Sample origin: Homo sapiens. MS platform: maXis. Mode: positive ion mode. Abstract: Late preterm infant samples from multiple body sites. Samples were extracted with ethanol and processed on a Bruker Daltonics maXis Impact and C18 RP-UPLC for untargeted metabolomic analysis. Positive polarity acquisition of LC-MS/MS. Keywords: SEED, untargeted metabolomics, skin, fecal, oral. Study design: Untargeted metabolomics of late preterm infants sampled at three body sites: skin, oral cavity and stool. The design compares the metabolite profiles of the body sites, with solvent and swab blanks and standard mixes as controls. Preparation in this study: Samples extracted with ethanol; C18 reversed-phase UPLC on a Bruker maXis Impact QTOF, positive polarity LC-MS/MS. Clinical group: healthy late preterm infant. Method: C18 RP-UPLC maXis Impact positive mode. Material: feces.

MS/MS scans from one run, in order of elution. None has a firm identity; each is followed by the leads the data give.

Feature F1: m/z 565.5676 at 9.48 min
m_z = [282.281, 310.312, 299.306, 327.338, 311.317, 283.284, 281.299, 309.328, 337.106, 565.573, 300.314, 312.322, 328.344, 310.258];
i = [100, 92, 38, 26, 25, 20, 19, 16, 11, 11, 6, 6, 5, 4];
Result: Fragment formulas: 310.312 C20H40NO+, 282.281 C18H36NO+. Likely N-[2-(hexadecanoylamino)ethyl]octadecanamide, CCCCCCCCCCCCCCCCCC(=O)NCCNC(=O)CCCCCCCCCCCCCCC or a close isomer (C36H72N2O2, [M+H]+).
Candidates for C36H72N2O2 [M+H]+, with the chance of each: N-[2-(hexadecanoylamino)ethyl]octadecanamide, CCCCCCCCCCCCCCCCCC(=O)NCCNC(=O)CCCCCCCCCCCCCCC: 73%; other: 27%

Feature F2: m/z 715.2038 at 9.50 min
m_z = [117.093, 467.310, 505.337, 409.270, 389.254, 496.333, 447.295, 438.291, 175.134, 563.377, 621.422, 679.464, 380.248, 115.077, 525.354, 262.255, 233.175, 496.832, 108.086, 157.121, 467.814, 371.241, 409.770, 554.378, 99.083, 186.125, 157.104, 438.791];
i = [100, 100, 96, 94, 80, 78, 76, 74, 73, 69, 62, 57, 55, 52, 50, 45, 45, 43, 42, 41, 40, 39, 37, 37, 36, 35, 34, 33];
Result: Small ions: 117.093 C6H13O2+, 115.077 C6H11O2+. No confident formula. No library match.

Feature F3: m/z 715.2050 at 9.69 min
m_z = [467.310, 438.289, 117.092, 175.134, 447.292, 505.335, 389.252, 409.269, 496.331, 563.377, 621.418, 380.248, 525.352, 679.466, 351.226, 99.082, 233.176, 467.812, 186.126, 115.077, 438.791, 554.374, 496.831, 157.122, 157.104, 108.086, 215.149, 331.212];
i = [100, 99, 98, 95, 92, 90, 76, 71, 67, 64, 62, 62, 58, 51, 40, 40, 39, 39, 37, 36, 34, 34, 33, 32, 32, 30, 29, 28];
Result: Small ions: 117.092 C6H13O2+, 99.082 C6H11O+. No confident formula. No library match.

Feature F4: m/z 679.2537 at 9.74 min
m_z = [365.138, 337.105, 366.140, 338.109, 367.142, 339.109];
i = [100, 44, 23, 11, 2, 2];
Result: Formula candidates: C40H39O10+ 0.15. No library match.

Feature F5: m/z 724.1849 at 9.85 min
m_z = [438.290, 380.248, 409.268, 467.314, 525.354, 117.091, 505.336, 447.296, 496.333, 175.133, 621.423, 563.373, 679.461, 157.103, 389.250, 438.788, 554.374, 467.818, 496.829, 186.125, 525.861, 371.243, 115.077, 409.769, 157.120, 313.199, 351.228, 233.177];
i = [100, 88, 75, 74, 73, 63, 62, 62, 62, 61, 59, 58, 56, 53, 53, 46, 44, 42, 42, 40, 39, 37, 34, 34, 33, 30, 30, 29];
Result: Small ions: 157.103 C12H13+, 115.077 C6H11O2+. No confident formula. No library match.

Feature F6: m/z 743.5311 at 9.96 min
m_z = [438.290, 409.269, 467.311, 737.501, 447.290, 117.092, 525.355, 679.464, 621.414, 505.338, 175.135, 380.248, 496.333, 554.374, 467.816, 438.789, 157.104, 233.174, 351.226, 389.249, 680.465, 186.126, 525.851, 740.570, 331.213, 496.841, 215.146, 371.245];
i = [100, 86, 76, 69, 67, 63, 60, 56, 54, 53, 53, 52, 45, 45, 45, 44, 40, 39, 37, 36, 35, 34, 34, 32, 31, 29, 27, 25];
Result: No confident formula. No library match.

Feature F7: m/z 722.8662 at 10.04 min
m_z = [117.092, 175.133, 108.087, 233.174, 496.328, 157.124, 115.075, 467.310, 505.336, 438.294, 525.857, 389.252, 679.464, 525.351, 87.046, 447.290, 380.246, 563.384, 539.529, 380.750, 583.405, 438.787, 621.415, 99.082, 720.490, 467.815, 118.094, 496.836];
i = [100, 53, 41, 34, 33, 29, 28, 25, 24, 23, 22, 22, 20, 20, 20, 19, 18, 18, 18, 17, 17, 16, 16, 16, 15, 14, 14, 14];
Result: Small ions: 99.082 C6H11O+, 87.046 C4H7O2+. No confident formula. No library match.

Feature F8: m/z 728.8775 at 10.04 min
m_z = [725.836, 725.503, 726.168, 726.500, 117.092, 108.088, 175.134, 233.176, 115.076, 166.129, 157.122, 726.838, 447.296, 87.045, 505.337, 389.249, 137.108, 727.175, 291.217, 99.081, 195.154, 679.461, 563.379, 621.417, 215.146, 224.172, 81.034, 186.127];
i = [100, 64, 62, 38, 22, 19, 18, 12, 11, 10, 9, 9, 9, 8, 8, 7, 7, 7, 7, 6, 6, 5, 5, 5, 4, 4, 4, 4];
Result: Small ions: 137.108 C8H13N2+, 87.045 C4H7O2+. No confident formula. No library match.
